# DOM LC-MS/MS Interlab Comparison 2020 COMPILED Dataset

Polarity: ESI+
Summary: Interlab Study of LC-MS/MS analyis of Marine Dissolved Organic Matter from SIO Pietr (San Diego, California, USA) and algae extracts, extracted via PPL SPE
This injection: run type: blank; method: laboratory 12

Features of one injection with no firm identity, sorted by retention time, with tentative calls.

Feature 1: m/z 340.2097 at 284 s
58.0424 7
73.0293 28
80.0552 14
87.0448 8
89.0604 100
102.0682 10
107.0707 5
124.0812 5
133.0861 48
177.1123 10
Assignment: By mass alone: 107.0707 C4H11O3+, 89.0604 C4H9O2+, 87.0448 C4H7O2+, 73.0293 C3H5O2+. Tentative formulas, best first: C18H30NO5+ (73% of fragment height).

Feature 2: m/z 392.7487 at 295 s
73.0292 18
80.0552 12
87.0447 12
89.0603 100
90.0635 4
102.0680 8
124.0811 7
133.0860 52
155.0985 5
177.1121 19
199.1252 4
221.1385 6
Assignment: By mass alone: 89.0603 C4H9O2+, 87.0447 C4H7O2+, 73.0292 C3H5O2+.

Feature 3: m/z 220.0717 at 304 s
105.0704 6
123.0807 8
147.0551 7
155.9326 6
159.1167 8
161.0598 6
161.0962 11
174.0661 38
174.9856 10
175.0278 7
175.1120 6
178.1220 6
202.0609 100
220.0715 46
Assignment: Likely formula C10H9N3O3 ([M+H]+, ion C10H10N3O3+). Estimated probability 0.79.
Peak assignments: 220.0715 precursor; 202.0609 C10H8N3O2+ (H2O lost); 174.0661 C9H8N3O+ (CH2O2 lost); 147.0551 C8H7N2O+ (C2H3NO2 lost); 105.0704 C8H9+ (C2HN3O3 lost)

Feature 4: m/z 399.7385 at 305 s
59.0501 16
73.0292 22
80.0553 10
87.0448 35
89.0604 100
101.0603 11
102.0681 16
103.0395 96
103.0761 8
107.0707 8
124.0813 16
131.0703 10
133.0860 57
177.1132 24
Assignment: By mass alone: 107.0707 C4H11O3+, 103.0395 C4H7O3+, 89.0604 C4H9O2+, 87.0448 C4H7O2+, 73.0292 C3H5O2+, 59.0501 C3H7O+.

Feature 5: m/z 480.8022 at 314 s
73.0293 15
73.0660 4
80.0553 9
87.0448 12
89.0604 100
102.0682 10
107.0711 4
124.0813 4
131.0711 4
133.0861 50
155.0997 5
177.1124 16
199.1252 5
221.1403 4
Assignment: By mass alone: 89.0604 C4H9O2+, 87.0448 C4H7O2+, 73.0293 C3H5O2+.

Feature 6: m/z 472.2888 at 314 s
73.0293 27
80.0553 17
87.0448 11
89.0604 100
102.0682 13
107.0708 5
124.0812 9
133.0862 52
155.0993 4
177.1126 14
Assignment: By mass alone: 89.0604 C4H9O2+, 87.0448 C4H7O2+, 73.0293 C3H5O2+. Tentative formulas, best first: C24H42NO8+ (74% of fragment height).

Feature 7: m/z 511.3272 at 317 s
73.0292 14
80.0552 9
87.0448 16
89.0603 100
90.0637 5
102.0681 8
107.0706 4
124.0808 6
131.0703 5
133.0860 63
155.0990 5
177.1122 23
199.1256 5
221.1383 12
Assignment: By mass alone: 89.0603 C4H9O2+, 87.0448 C4H7O2+, 73.0292 C3H5O2+.

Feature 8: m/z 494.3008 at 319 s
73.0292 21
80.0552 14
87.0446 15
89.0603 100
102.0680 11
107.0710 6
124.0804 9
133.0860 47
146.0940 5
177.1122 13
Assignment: By mass alone: 107.0710 C4H11O3+, 89.0603 C4H9O2+, 87.0446 C4H7O2+, 73.0292 C3H5O2+.

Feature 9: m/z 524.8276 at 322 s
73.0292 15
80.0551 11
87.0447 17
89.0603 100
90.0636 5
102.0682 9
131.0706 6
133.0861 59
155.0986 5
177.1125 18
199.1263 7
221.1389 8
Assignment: By mass alone: 89.0603 C4H9O2+, 87.0447 C4H7O2+, 73.0292 C3H5O2+.

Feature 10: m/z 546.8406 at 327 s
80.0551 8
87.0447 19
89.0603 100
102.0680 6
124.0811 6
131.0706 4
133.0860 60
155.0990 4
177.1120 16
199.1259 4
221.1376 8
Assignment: By mass alone: 89.0603 C4H9O2+, 87.0447 C4H7O2+.

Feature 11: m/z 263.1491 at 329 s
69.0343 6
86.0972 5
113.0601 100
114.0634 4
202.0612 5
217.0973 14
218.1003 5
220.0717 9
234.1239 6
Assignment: Tentative composition C12H23O6+. Estimated probability 0.51.
Peak assignments: 113.0601 C6H9O2+ (C6H14O4 lost); 69.0343 C4H5O+ (C8H18O5 lost)

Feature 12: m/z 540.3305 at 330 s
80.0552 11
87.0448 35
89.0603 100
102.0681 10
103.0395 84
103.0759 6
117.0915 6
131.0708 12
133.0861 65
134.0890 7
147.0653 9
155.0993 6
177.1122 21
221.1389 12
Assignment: By mass alone: 103.0395 C4H7O3+, 89.0603 C4H9O2+, 87.0448 C4H7O2+. Tentative formulas, best first: C25H51NO9P+ (87% of fragment height).

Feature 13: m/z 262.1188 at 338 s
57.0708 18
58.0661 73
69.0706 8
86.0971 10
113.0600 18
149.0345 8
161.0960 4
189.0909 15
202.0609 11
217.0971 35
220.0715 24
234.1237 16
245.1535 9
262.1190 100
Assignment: Likely Imazapyr, CC(C)C1(C)NC(c2ncccc2C(=O)O)=NC1=O or a close isomer (C13H15N3O3, [M+H]+). Estimated probability 0.75.
Possible structures for C13H15N3O3 [M+H]+ (probability): Imazapyr, CC(C)C1(C)NC(c2ncccc2C(=O)O)=NC1=O, p=0.29; none of these, p=0.71
Peak assignments: 262.1190 precursor; 234.1237 C12H16N3O2+ (CO lost); 220.0715 C10H10N3O3+ (C3H6 lost); 217.0971 C12H13N2O2+ (CH3NO lost); 202.0609 C10H8N3O2+ (C3H8O lost); 189.0909 C12H13O2+ (CH3N3O lost); 161.0960 C11H13O+ (C2H3N3O2 lost); 149.0345 C7H5N2O2+ (C6H11NO lost); 113.0600 C6H9O2+ (C7H7N3O lost); 86.0971 C5H12N+ (C8H4N2O3 lost); 69.0706 C5H9+ (C8H7N3O3 lost); 58.0661 C3H8N+; 57.0708 C4H9+

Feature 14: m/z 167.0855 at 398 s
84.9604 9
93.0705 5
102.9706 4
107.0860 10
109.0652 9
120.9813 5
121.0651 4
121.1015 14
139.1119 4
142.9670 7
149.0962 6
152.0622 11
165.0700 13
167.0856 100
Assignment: By mass alone: 93.0705 C7H9+.

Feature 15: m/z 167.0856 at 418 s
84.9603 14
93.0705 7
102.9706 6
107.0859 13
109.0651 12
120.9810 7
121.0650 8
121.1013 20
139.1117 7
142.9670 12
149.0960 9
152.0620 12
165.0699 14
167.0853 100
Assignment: By mass alone: 93.0705 C7H9+.

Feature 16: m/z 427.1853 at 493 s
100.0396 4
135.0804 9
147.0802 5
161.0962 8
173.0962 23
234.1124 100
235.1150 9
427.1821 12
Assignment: Tentatively CC(C)(c1ccc(OCC2CNC(=O)O2)cc1)c1ccc(OCC2CNC(=O)O2)cc1 (C23H26N2O6, [M+H]+). Estimated probability 0.53.
Possible structures for C23H26N2O6 [M+H]+ (probability): CC(C)(c1ccc(OCC2CNC(=O)O2)cc1)c1ccc(OCC2CNC(=O)O2)cc1, p=0.53; none of these, p=0.47
Peak assignments: 234.1124 C13H16NO3+ (C10H11NO3 lost); 173.0962 C12H13O+; 161.0962 C11H13O+; 147.0802 C10H11O+; 135.0804 C9H11O+; 100.0396 C4H6NO2+

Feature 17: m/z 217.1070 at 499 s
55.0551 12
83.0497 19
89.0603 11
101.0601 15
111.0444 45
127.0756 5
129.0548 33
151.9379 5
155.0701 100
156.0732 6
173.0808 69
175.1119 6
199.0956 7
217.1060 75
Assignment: Tentatively Lactone G (AA-DEG), O=C1CCCCC(=O)OCCOCCO1 or a related isomer (C10H16O5, [M+H]+). Estimated probability 0.61.
Possible structures for C10H16O5 [M+H]+ (probability): Lactone G (AA-DEG), O=C1CCCCC(=O)OCCOCCO1, p=0.41; none of these, p=0.59
Peak assignments: 217.1060 precursor; 173.0808 C8H13O4+ (C2H4O lost); 155.0701 C8H11O3+ (C2H6O2 lost); 129.0548 C6H9O3+ (C4H8O2 lost); 127.0756 C7H11O2+ (C3H6O3 lost); 111.0444 C6H7O2+ (C4H10O3 lost); 101.0601 C5H9O2+ (C5H8O3 lost); 89.0603 C4H9O2+ (C6H8O3 lost); 83.0497 C5H7O+ (C5H10O4 lost); 55.0551 C4H7+ (C6H10O5 lost)

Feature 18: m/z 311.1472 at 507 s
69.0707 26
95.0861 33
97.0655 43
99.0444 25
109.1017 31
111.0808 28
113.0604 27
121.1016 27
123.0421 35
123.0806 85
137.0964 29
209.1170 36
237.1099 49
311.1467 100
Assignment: Tentative composition C14H24NaO6+. Another ion of the same compound would help confirm this. Estimated probability 0.87.
Peak assignments: 311.1467 precursor; 237.1099 C11H18NaO4+ (C3H6O2 lost); 123.0421 C5H8NaO2+ (C9H16O4 lost); 113.0604 C6H9O2+ (C8H15NaO4 lost); 111.0808 C7H11O+; 109.1017 C8H13+; 99.0444 C5H7O2+; 97.0655 C6H9O+; 95.0861 C7H11+; 69.0707 C5H9+

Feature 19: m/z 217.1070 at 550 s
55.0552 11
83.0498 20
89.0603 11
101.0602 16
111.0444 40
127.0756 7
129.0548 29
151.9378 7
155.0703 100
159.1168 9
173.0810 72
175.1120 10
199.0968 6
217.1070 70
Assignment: Tentatively Lactone G (AA-DEG), O=C1CCCCC(=O)OCCOCCO1 or a related isomer (C10H16O5, [M+H]+). Estimated probability 0.61.
Possible structures for C10H16O5 [M+H]+ (probability): Lactone G (AA-DEG), O=C1CCCCC(=O)OCCOCCO1, p=0.40; none of these, p=0.60
Peak assignments: 217.1070 precursor; 199.0968 C10H15O4+ (H2O lost); 173.0810 C8H13O4+ (C2H4O lost); 155.0703 C8H11O3+ (C2H6O2 lost); 129.0548 C6H9O3+ (C4H8O2 lost); 127.0756 C7H11O2+ (C3H6O3 lost); 111.0444 C6H7O2+ (C4H10O3 lost); 101.0602 C5H9O2+ (C5H8O3 lost); 89.0603 C4H9O2+ (C6H8O3 lost); 83.0498 C5H7O+ (C5H10O4 lost); 55.0552 C4H7+ (C6H10O5 lost)

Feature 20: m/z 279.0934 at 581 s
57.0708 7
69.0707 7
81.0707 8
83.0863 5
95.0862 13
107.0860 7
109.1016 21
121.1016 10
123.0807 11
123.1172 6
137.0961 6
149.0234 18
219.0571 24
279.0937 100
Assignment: Tentative composition C18H16OP+. This spectrum alone may not be enough to confirm it.

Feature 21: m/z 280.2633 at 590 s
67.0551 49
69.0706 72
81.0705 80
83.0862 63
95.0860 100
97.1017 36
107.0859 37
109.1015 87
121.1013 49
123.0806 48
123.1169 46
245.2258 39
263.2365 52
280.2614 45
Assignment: A weak lead: FA 18:2 amide, C18H33NO, [M+H]+. Estimated probability 0.66.
Peak assignments: 280.2614 precursor; 263.2365 C18H31O+ (NH3 lost); 245.2258 C18H29+ (H2O + NH3 lost); 109.1015 C8H13+ (C10H21NO lost); 107.0859 C8H11+ (C10H23NO lost); 97.1017 C7H13+ (C11H21NO lost); 95.0860 C7H11+ (C11H23NO lost); 83.0862 C6H11+ (C12H23NO lost); 81.0705 C6H9+ (C12H25NO lost); 69.0706 C5H9+; 67.0551 C5H7+

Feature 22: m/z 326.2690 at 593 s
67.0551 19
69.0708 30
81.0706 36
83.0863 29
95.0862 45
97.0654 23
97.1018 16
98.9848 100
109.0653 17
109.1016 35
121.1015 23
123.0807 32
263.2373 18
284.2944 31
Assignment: Ion formula C19H36NO3+; adduct and structure open. Estimated probability 0.99.
Peak assignments: 263.2373 C18H31O+ (CH5NO2 lost); 109.1016 C8H13+; 109.0653 C7H9O+; 97.1018 C7H13+; 97.0654 C6H9O+; 95.0862 C7H11+; 83.0863 C6H11+; 81.0706 C6H9+; 69.0708 C5H9+; 67.0551 C5H7+

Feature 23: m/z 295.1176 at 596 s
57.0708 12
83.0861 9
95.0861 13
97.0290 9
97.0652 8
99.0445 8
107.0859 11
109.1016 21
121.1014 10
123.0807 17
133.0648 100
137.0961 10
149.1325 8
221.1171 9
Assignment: Likely formula C15H18O6 ([M+H]+, ion C15H19O6+). Estimated probability 0.75.
Peak assignments: 221.1171 C13H17O3+ (C2H2O3 lost); 149.1325 C11H17+ (C4H2O6 lost); 133.0648 C9H9O+ (C6H10O5 lost); 109.1016 C8H13+ (C7H6O6 lost); 107.0859 C8H11+ (C7H8O6 lost); 99.0445 C5H7O2+ (C10H12O4 lost); 97.0652 C6H9O+ (C9H10O5 lost); 97.0290 C5H5O2+ (C10H14O4 lost); 95.0861 C7H11+; 83.0861 C6H11+; 57.0708 C4H9+

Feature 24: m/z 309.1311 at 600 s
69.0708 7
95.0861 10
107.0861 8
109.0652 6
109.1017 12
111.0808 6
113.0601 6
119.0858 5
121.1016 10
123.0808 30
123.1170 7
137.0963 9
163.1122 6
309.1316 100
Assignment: Tentative composition C14H22NaO6+. Another ion of the same compound would help confirm this. Estimated probability 0.78.
Peak assignments: 309.1316 precursor; 163.1122 C11H15O+ (C3H7NaO5 lost); 119.0858 C9H11+ (C5H11NaO6 lost); 113.0601 C6H9O2+ (C8H13NaO4 lost); 111.0808 C7H11O+ (C7H11NaO5 lost); 109.1017 C8H13+; 109.0652 C7H9O+; 107.0861 C8H11+; 95.0861 C7H11+; 69.0708 C5H9+

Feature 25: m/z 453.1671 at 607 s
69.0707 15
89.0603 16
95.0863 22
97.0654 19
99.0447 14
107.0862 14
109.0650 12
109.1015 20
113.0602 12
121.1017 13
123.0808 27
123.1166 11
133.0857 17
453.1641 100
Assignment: By mass alone: 109.1015 C8H13+, 107.0862 C8H11+, 95.0863 C7H11+, 89.0603 C4H9O2+, 69.0707 C5H9+. Tentative formulas, best first: C24H25N2O7+ (96% of fragment height).

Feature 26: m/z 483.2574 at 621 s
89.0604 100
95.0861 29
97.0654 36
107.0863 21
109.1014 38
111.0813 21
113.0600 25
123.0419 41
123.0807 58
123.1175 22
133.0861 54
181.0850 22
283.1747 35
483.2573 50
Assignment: By mass alone: 109.1014 C8H13+, 107.0863 C8H11+, 95.0861 C7H11+, 89.0604 C4H9O2+. Tentative formulas, best first: C23H40NaO9+ (100% of fragment height).

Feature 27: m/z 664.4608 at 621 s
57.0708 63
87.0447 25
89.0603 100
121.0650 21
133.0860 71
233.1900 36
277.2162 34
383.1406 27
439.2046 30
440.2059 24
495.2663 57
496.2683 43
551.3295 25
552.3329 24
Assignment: Tentative composition C34H66NO11+. Estimated probability 0.79.
Peak assignments: 277.2162 C18H29O2+; 233.1900 C16H25O+; 133.0860 C6H13O3+; 121.0650 C8H9O+; 89.0603 C4H9O2+; 87.0447 C4H7O2+; 57.0708 C4H9+

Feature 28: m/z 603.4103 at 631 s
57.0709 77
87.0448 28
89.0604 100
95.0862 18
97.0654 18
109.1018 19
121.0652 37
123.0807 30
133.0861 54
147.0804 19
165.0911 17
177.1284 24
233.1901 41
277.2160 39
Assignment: Tentative composition C32H59O10+. Estimated probability 0.77.
Peak assignments: 277.2160 C18H29O2+; 233.1901 C16H25O+; 177.1284 C12H17O+; 165.0911 C10H13O2+; 147.0804 C10H11O+; 133.0861 C6H13O3+; 121.0652 C8H9O+; 109.1018 C8H13+; 97.0654 C6H9O+; 95.0862 C7H11+; 89.0604 C4H9O2+; 87.0448 C4H7O2+; 57.0709 C4H9+

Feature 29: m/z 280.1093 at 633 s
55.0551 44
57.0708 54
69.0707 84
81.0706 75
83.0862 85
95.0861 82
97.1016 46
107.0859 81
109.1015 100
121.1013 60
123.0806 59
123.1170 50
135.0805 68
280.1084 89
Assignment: Tentative formulas, best first: C14H19NO3P+ (96% of fragment height); C15H19ClNO2+ (96% of fragment height). If right, neutral C14H18NO3P, [M+H]+. Assuming C14H19NO3P+: assigned ions: 109.1015 C8H13+, 107.0859 C8H11+, 97.1016 C7H13+, 95.0861 C7H11+, 83.0862 C6H11+, 81.0706 C6H9+, 69.0707 C5H9+, 57.0708 C4H9+, 55.0551 C4H7+.
